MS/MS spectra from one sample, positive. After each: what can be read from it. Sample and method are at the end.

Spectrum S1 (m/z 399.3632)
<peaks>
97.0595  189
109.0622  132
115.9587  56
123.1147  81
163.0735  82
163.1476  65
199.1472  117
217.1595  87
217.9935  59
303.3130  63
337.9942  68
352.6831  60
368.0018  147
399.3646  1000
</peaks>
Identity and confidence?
Ion formula probably C28H47O+. This scan alone may not settle the call. It comes off at 7.0 min.

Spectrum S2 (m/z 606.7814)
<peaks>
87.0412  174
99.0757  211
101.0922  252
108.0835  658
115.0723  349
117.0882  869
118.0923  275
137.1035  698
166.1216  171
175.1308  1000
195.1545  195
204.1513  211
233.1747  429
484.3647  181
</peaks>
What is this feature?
No confident match or formula. It comes off at 7.1 min.

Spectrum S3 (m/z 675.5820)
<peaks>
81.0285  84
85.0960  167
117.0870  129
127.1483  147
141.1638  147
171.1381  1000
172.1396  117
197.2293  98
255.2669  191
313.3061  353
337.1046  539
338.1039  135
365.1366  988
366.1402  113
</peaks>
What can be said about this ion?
Small ions: 141.1638 C10H21+, 127.1483 C9H19+. It comes off at 7.1 min.

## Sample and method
Species: Homo sapiens
Mass spectrometer: maXis
Study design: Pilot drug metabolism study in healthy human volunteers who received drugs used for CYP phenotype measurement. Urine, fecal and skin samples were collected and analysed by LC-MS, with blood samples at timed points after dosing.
Material: skin
Clinical group: healthy
Data set: DrugMetabolism
Repository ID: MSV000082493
